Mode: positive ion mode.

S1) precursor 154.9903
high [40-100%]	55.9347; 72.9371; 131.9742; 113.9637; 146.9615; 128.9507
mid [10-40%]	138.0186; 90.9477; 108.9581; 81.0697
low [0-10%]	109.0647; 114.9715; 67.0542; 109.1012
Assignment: Likely inorganic or metal-containing ion. Confidence 0.80. Retention time: 84 s.

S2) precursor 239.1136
high [40-100%]	239.1144 [C10H15N4O3+ precursor]; 179.0563 [C7H7N4O2+]; 224.0901 [C9H12N4O3+•]
mid [10-40%]	123.0554 [C6H7N2O+]; 136.0758 [C8H10NO+]
low [0-10%]	182.0812 [C9H12NO3+]; 124.0589; 165.0544; 193.0976; 81.0448 [C4H5N2+]; 70.0651 [C4H8N+]; 95.0604 [C5H7N2+]; 84.0808 [C5H10N+]; 119.0493 [C8H7O+]
Assignment: Ion C10H15N4O3+, likely [M+H]+ of C10H14N4O3; structure open. Confidence 0.77. Retention time: 66 s.
Possible structures for C10H14N4O3 [M+H]+ (probability): 10% CC1=Nc2c([nH]c(=O)[nH]c2=O)N(CCO)C1C | 90% something else

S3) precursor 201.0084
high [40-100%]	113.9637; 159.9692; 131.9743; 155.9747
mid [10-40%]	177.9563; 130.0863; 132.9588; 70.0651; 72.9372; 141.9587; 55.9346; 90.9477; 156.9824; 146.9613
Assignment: Likely inorganic or metal-containing ion. Confidence 0.80. Retention time: 86 s.

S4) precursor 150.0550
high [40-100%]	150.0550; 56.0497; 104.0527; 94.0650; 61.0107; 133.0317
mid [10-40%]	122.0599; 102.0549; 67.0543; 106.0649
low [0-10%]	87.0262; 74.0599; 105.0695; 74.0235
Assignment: Ion formula C8H8NO2+; adduct and structure open. Retention time: 68 s.

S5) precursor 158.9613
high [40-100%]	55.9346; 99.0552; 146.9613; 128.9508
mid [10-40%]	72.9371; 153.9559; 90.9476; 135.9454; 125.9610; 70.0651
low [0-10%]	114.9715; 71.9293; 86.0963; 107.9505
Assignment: Likely inorganic or metal-containing ion. Confidence 0.80. Retention time: 65 s.

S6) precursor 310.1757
high [40-100%]	70.0651 [C4H8N+]; 213.1231 [C10H17N2O3+]
mid [10-40%]	310.1761 [C15H24N3O4+ precursor]; 116.0706 [C5H10NO2+]; 98.0598 [C5H8NO+]; 126.0548 [C6H8NO2+]
low [0-10%]	195.1131 [C10H15N2O2+]; 121.0284 [C7H5O2+]; 136.0759 [C8H10NO+]; 84.0808 [C5H10N+]; 274.0915; 123.0440; 120.0443; 56.0496
Assignment: [M+H]+ of C15H23N3O4; probably Pro-Pro-Pro, O=C(O)C1CCCN1C(=O)C1CCCN1C(=O)C1CCCN1 or a near isomer. Class: Polypeptides. Confidence 0.78. Retention time: 78 s.
Possible structures for C15H23N3O4 [M+H]+ (probability): 78% Pro-Pro-Pro, O=C(O)C1CCCN1C(=O)C1CCCN1C(=O)C1CCCN1 | 22% something else

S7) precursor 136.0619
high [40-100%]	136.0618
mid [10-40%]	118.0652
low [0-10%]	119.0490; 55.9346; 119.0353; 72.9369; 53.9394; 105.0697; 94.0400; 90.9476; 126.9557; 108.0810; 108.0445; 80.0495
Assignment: Best ion formula, uncertain: C5H6N5+. Retention time: 77 s.

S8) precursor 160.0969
high [40-100%]	114.1277; 98.0600 [C5H8NO+]; 142.0863 [C7H12NO2+]
mid [10-40%]	113.9637; 160.0966 [C7H14NO3+ precursor]; 131.9742; 86.0600 [C4H8NO+]; 124.0757 [C7H10NO+]; 70.0652 [C4H8N+]; 72.9371
low [0-10%]	101.0598 [C5H9O2+]; 56.9425; 69.0335 [C4H5O+]; 100.0756 [C5H10NO+]
Assignment: Ion C7H14NO3+, likely [M+H]+ of C7H13NO3; structure open. Confidence 0.95. Retention time: 69 s.
Possible structures for C7H13NO3 [M+H]+ (probability): 12% 1-(2,3-dihydroxypropyl)pyrrolidin-2-one, O=C1CCCN1CC(O)CO (in silico) | 88% something else

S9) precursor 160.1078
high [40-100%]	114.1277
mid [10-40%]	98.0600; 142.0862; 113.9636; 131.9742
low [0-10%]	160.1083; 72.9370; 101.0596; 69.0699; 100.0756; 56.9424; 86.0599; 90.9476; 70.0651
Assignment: Ion C6H14N3O2+, likely [M+H]+ of C6H13N3O2; structure open. Some main peaks are unassigned, so the spectrum may be mixed. Retention time: 71 s.

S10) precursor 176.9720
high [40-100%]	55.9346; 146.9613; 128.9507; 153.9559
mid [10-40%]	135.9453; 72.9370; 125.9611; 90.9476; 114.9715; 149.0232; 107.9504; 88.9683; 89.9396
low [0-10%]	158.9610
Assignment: Likely inorganic or metal-containing ion. Confidence 0.80. Retention time: 77 s.

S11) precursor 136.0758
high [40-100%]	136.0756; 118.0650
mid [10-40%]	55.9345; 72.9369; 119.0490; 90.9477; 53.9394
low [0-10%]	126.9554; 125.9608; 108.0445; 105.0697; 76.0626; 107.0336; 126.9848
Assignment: Ion formula C8H10NO+; adduct and structure open. Retention time: 104 s.

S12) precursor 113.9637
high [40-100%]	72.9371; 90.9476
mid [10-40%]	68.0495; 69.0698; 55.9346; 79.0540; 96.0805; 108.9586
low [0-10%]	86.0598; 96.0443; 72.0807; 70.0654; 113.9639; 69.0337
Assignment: Reads as iron adduct ion (FeC2H4NO+). Confidence 0.97. Retention time: 101 s.

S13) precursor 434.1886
high [40-100%]	434.1883 [C17H32N5O4S2+ precursor]
mid [10-40%]	127.0865 [C6H11N2O+]; 72.0807 [C4H10N+]; 169.0970 [C8H13N2O2+]; 201.0691
low [0-10%]	70.0651 [C4H8N+]; 112.1119 [C7H14N+]; 112.0392 [C5H6NO2+]; 84.0807 [C5H10N+]; 159.0585 [C6H11N2OS+]; 323.1570 [C12H27N4O2S2+]; 107.9936 [C2H6NS2+]; 416.1784 [C17H30N5O3S2+]; 58.0652 [C3H8N+]
Assignment: Ion C17H32N5O4S2+, likely [M+H]+ of C17H31N5O4S2; structure open. Class: Carboxylic acids and derivatives. Confidence 0.86. Retention time: 67 s.

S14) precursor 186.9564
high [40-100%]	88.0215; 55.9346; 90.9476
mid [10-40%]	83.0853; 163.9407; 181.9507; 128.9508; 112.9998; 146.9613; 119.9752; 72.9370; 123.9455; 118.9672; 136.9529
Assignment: Likely inorganic or metal-containing ion. Confidence 0.80. Retention time: 102 s.

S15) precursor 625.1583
high [40-100%]	625.1578 [C22H34NaO19+ precursor]; 419.1153 [C15H24NaO12+]; 287.0734 [C10H16NaO8+]
mid [10-40%]	239.0950; 225.0429; 155.0316 [C5H8NaO4+]; 167.0552 [C5H11O6+]; 305.0844 [C10H18NaO9+]; 437.1239
low [0-10%]	73.0468; 299.0618 [C9H15O11+]; 226.0435; 173.0424 [C5H10NaO5+]; 295.1045
Assignment: Ion C22H34NaO19+, likely [M+Na]+ of C22H34O19; structure open. Class: Organooxygen compounds. Confidence 0.76. Retention time: 64 s.
Possible structures for C22H34O19 [M+Na]+ (probability): 46% Ribocitrin, O=C(O)CCC(CC(=O)O)(OC1OC(CO)C(OC2OC(CO)C(O)C2OC2OC(CO)C(O)C2O)C1O)C(=O)O | 18% O=C(O)CCC(CC(=O)O)(OC1OC(CO)C(OC2OC(CO)C(O)C2O)C1OC1OC(CO)C(O)C1O)C(=O)O | 36% something else

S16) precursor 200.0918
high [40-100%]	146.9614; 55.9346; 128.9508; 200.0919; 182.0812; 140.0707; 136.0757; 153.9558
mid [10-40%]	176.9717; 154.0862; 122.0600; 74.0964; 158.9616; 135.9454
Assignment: Ion formula C9H14NO4+; adduct and structure open. This scan alone may not settle the call. Some main peaks are unassigned, so the spectrum may be mixed. Retention time: 105 s.

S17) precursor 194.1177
high [40-100%]	194.1172 [C11H16NO2+ precursor]; 135.0440 [C8H7O2+]
mid [10-40%]	58.0654 [C3H8N+]; 107.0490 [C7H7O+]; 149.0595 [C9H9O2+]; 120.0806 [C8H10N+]
low [0-10%]	165.0641; 82.9331; 170.9732; 121.0649 [C8H9O+]; 148.1124 [C10H14N+]; 142.9783; 91.0615; 130.0649
Assignment: [M]+ of C11H16NO2; best candidate, uncertain: (4-carboxyphenyl)methyl-trimethylazanium, C[N+](C)(C)Cc1ccc(C(=O)O)cc1. Confidence 0.54. Retention time: 91 s.
Possible structures for C11H16NO2 [M]+ (probability): 54% (4-carboxyphenyl)methyl-trimethylazanium, C[N+](C)(C)Cc1ccc(C(=O)O)cc1 | 6% (3-carboxyphenyl)methyl-trimethylazanium, C[N+](C)(C)Cc1cccc(C(=O)O)c1 | 40% something else

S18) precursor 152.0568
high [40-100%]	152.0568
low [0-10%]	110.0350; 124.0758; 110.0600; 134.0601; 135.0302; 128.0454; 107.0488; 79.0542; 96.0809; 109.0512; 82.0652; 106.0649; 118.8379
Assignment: Ion formula C5H6N5O+; adduct and structure open. Retention time: 77 s.

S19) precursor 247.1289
high [40-100%]	72.0807 [C4H10N+]; 84.0444 [C4H6NO+]; 118.0863 [C5H12NO2+]; 98.9842
mid [10-40%]	184.0974 [C9H14NO3+]; 247.1285 [C10H19N2O5+ precursor]; 173.0208; 130.0499 [C5H8NO3+]
low [0-10%]	230.1012; 183.0762 [C8H11N2O3+]; 55.0545 [C4H7+]; 86.0966 [C5H12N+]; 70.0650 [C4H8N+]; 56.0496 [C3H6N+]
Assignment: [M+H]+ of C10H18N2O5; best candidate, uncertain: gamma-glutamylvaline, CC(C)C(NC(=O)CCC(N)C(=O)O)C(=O)O. Class: Carboxylic acids and derivatives. Confidence 0.68. Retention time: 89 s.
Possible structures for C10H18N2O5 [M+H]+ (probability): 68% gamma-glutamylvaline, CC(C)C(NC(=O)CCC(N)C(=O)O)C(=O)O | 4% 2-amino-5-[[(1S)-1-carboxybutyl]amino]-5-oxopentanoic acid, CCCC(NC(=O)CCC(N)C(=O)O)C(=O)O | 28% something else

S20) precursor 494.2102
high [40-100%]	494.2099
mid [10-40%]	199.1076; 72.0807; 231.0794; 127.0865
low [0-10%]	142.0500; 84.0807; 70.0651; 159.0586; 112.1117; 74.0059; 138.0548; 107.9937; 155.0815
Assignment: Small ions: 155.0815 C7H11N2O2+, 142.0500 C6H8NO3+, 138.0548 C7H8NO2+, 127.0865 C6H11N2O+, 112.1117 C7H14N+, 84.0807 C5H10N+, 72.0807 C4H10N+, 70.0651 C4H8N+. Often a marker: 84.0807 (lysine or pipecolate immonium), 70.0651 (proline immonium); isomers are possible. Ranked ion formulas (unconfirmed): C27H32N3O4S+ 0.42. Retention time: 68 s.

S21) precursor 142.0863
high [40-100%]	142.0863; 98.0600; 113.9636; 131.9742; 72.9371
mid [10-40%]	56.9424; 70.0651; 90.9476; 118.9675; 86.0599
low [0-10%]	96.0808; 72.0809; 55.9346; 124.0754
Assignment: Ion formula C7H12NO2+; adduct and structure open. Some main peaks are unassigned, so the spectrum may be mixed. Retention time: 65 s.

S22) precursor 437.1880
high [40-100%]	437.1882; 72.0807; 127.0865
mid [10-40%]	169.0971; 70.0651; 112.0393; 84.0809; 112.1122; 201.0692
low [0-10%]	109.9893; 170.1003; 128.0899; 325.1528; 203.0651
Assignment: Small ions: 169.0971 C8H13N2O2+, 127.0865 C6H11N2O+, 112.1122 C7H14N+, 112.0393 C5H6NO2+, 84.0809 C5H10N+, 72.0807 C4H10N+, 70.0651 C4H8N+. Often a marker: 84.0809 (lysine or pipecolate immonium), 70.0651 (proline immonium); isomers are possible. Retention time: 70 s.

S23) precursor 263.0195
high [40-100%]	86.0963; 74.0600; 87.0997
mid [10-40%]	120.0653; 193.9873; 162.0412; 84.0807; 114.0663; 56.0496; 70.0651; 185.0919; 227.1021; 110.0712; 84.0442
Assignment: Small ions: 114.0663 C4H8N3O+, 110.0712 C5H8N3+, 56.0496 C3H6N+. Often a marker: 110.0712 (histidine immonium); isomers are possible. Retention time: 63 s.

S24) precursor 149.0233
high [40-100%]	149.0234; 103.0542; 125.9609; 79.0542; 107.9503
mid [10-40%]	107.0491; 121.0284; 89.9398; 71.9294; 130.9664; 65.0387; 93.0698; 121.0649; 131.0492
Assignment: Likely inorganic or metal-containing ion. Confidence 0.80. Retention time: 81 s.

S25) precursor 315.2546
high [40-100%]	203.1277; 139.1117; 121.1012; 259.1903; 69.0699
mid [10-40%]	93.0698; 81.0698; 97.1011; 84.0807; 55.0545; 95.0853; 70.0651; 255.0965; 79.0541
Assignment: Small ions: 139.1117 C9H15O+, 97.1011 C7H13+, 95.0853 C7H11+, 93.0698 C7H9+, 84.0807 C5H10N+, 81.0698 C6H9+, 79.0541 C6H7+, 70.0651 C4H8N+, 69.0699 C5H9+, 55.0545 C4H7+. Often a marker: 84.0807 (lysine or pipecolate immonium); isomers are possible. Retention time: 63 s.

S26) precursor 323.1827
high [40-100%]	60.0558
mid [10-40%]	127.0867 [C6H11N2O+]; 58.0653 [C3H8N+]; 264.1335 [C13H18N3O3+]; 84.0807 [C5H10N+]
low [0-10%]	70.0651 [C4H8N+]; 305.1136; 238.1541 [C12H20N3O2+]; 150.0549 [C8H8NO2+]; 176.0704 [C10H10NO2+]
Assignment: Best ion formula, uncertain: C14H23N6O3+. Confidence 0.58. Retention time: 70 s.

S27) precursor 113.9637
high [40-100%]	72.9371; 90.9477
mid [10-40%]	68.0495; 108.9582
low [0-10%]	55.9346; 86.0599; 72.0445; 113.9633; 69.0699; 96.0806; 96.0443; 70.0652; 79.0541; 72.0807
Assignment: Reads as iron adduct ion (FeC2H4NO+). Confidence 0.97. Retention time: 66 s.

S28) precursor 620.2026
high [40-100%]	97.0284 [C5H5O2+]; 115.0389 [C5H7O3+]; 133.0494 [C5H9O4+]; 265.0916 [C10H17O8+]; 69.0335 [C4H5O+]; 189.0394 [C7H9O6+]
mid [10-40%]	171.0286 [C7H7O5+]; 85.0283 [C4H5O2+]; 207.0497 [C7H11O7+]; 247.0805 [C10H15O7+]; 57.0337 [C3H5O+]; 73.0284 [C3H5O2+]; 145.0493 [C6H9O4+]; 143.0339 [C6H7O4+]
Assignment: Ion C22H38NO19+, likely [M+NH4]+ of C22H34O19; structure open. Class: Organooxygen compounds. Confidence 0.84. Retention time: 64 s.
Possible structures for C22H34O19 [M+NH4]+ (probability): 43% Ribocitrin, O=C(O)CCC(CC(=O)O)(OC1OC(CO)C(OC2OC(CO)C(O)C2OC2OC(CO)C(O)C2O)C1O)C(=O)O | 11% O=C(O)CCC(CC(=O)O)(OC1OC(CO)C(OC2OC(CO)C(O)C2O)C1OC1OC(CO)C(O)C1O)C(=O)O | 46% something else

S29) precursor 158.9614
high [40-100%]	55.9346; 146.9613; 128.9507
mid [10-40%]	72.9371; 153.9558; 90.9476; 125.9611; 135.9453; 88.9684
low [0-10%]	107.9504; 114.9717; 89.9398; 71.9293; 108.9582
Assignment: Likely inorganic or metal-containing ion. Confidence 0.80. Retention time: 106 s.

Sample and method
Species: Mus musculus
Instrument: Q Exactive
Material: feces
Extract: 70% methanol
Genotype: heterozygous Baat knockout
Study: BAAT knockout mouse metabolome
